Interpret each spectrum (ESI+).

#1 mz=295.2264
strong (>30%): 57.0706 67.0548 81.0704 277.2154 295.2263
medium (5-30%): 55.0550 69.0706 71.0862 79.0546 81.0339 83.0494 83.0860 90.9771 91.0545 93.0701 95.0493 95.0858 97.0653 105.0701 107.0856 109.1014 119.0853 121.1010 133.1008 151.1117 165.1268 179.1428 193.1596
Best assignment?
Main product ions: 67.0548 C5H7+, 57.0706 C4H9+. Composition C18H31O3+; not identified further. May be an in-source fragment. Elutes at 8.7 min.

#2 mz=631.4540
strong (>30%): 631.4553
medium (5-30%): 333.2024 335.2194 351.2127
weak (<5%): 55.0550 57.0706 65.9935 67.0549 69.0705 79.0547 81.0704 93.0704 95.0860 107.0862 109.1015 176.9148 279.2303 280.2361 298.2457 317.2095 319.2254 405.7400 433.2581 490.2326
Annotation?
Fragment formulas: 335.2194 C18H32NaO4+, 319.2254 C18H32NaO3+, 279.2303 C16H32NaO2+, 95.0860 C7H11+, 69.0705 C5H9+, 67.0549 C5H7+. Ion C36H64NaO7+, likely [M+Na]+ of C36H64O7; structure open. Elutes at 8.7 min.

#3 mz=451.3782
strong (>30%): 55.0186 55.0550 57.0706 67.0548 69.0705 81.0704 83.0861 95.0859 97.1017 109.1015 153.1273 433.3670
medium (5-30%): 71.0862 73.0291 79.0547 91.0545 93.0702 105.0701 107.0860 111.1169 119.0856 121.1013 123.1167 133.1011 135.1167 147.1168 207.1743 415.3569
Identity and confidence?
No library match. Formula: undetermined. By mass alone: 153.1273 C10H17O+, 109.1015 C8H13+, 97.1017 C7H13+, 95.0859 C7H11+, 83.0861 C6H11+, 81.0704 C6H9+, 69.0705 C5H9+, 67.0548 C5H7+. Elutes at 8.7 min.

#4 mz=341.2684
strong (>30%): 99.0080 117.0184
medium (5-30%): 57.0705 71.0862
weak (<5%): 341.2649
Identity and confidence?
Fragment formulas: 117.0184 C4H5O4+, 99.0080 C4H3O3+. [M+H]+ of C20H36O4, probably Bis(2-ethylhexyl), CCCCC(CC)COC(=O)C=CC(=O)OCC(CC)CCCC. Elutes at 8.7 min.
Chance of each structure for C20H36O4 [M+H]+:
- Bis(2-ethylhexyl), CCCCC(CC)COC(=O)C=CC(=O)OCC(CC)CCCC: 80%
- other: 20%

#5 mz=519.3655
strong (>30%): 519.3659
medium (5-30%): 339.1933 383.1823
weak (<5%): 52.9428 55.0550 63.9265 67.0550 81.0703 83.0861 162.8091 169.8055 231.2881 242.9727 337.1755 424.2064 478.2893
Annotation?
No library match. Formula: undetermined. By mass alone: 83.0861 C6H11+, 81.0703 C6H9+, 67.0550 C5H7+. Elutes at 8.8 min.

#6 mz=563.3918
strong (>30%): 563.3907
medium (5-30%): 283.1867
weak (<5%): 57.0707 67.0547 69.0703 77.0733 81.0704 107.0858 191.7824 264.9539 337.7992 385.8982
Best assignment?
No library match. Formula: undetermined. By mass alone: 107.0858 C8H11+, 81.0704 C6H9+, 69.0703 C5H9+, 67.0547 C5H7+. Elutes at 8.8 min.

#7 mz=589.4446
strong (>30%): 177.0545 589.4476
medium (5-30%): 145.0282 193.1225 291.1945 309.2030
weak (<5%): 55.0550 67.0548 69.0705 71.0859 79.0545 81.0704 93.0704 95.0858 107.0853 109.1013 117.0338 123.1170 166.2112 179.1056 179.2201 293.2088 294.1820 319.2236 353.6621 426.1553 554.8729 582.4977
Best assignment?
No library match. Formula: undetermined. By mass alone: 107.0853 C8H11+, 95.0858 C7H11+, 93.0704 C7H9+, 81.0704 C6H9+, 69.0705 C5H9+, 67.0548 C5H7+. Elutes at 8.8 min.

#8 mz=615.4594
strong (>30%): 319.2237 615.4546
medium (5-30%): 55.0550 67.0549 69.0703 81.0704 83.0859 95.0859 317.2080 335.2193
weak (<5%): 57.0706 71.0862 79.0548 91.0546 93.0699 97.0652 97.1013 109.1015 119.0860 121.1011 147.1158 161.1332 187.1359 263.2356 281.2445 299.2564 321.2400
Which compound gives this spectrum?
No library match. Formula: undetermined. By mass alone: 109.1015 C8H13+, 95.0859 C7H11+, 93.0699 C7H9+, 83.0859 C6H11+, 81.0704 C6H9+, 69.0703 C5H9+, 67.0549 C5H7+, 57.0706 C4H9+. Elutes at 8.8 min.

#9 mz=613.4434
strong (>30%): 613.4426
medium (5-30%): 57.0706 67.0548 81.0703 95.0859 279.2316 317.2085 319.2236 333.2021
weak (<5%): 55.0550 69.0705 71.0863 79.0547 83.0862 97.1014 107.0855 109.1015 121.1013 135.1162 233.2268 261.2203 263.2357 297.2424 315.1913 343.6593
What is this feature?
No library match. Formula: undetermined. By mass alone: 109.1015 C8H13+, 107.0855 C8H11+, 95.0859 C7H11+, 83.0862 C6H11+, 81.0703 C6H9+, 69.0705 C5H9+, 67.0548 C5H7+, 57.0706 C4H9+. Elutes at 8.9 min.

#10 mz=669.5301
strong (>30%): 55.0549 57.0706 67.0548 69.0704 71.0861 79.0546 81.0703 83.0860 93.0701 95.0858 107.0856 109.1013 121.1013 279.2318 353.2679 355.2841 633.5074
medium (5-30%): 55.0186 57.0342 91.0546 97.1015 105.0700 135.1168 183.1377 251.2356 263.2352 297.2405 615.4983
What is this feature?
Main product ions: 95.0858 C7H11+, 81.0703 C6H9+, 67.0548 C5H7+. Tentative composition C39H73O8+. Elutes at 9.0 min.

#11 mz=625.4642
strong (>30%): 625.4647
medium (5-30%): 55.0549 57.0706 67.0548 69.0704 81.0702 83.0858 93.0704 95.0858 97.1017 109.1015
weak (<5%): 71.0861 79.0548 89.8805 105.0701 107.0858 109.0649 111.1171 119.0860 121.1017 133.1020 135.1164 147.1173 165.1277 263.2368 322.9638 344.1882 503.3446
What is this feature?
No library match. Candidate ion formulas, none certain: C34H66NaO8+ (score 0.29, explains 92%). By mass alone: 109.1015 C8H13+, 97.1017 C7H13+, 95.0858 C7H11+, 83.0858 C6H11+, 81.0702 C6H9+, 69.0704 C5H9+, 67.0548 C5H7+, 55.0549 C4H7+. Elutes at 9.0 min.

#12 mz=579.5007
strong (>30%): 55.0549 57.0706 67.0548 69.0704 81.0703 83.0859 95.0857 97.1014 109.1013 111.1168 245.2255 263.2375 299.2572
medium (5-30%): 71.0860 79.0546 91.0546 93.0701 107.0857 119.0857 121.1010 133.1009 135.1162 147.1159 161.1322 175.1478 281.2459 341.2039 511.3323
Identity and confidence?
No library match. Formula: undetermined. By mass alone: 109.1013 C8H13+, 97.1014 C7H13+, 95.0857 C7H11+, 83.0859 C6H11+, 81.0703 C6H9+, 69.0704 C5H9+, 67.0548 C5H7+, 55.0549 C4H7+. Elutes at 9.0 min.

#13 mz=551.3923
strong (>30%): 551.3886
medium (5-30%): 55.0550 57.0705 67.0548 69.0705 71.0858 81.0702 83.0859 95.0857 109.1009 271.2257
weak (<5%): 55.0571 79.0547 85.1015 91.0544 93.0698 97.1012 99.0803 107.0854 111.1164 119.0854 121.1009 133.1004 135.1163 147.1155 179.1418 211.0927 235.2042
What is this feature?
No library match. Formula: undetermined. By mass alone: 109.1009 C8H13+, 95.0857 C7H11+, 83.0859 C6H11+, 81.0702 C6H9+, 71.0858 C5H11+, 69.0705 C5H9+, 67.0548 C5H7+, 57.0705 C4H9+. Elutes at 9.0 min.

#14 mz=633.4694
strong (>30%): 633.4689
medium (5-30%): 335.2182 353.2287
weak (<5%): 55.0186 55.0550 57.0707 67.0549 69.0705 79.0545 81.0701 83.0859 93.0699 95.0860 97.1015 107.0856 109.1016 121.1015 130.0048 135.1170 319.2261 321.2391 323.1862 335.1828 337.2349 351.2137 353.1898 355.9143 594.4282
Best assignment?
Main product ions: 337.2349 C18H34NaO4+, 95.0860 C7H11+, 81.0701 C6H9+, 67.0549 C5H7+. Tentative composition C36H66NaO7+. Elutes at 9.0 min.

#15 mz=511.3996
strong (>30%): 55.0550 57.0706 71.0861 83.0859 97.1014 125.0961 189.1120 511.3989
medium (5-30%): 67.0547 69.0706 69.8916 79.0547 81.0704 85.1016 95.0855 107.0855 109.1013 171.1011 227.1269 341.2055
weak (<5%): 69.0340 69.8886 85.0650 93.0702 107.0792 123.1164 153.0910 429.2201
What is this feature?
Main product ions: 189.1120 C9H17O4+, 125.0961 C8H13O+, 97.1014 C7H13+, 83.0859 C6H11+, 57.0706 C4H9+, 55.0550 C4H7+. Tentative composition C30H55O6+. Elutes at 9.0 min.

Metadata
Acquired on: Q Exactive Plus
This injection: method: C18 reverse phase, positive mode, Q Exactive Plus; state: CA; setting: city: Ladera Ranch; material: backyard soil; extract: methanol/dichloromethane/ethyl acetate/acetonitrile 1:1:1:1
Project: Universtiy of Oklahoma USA soils 2019
Repository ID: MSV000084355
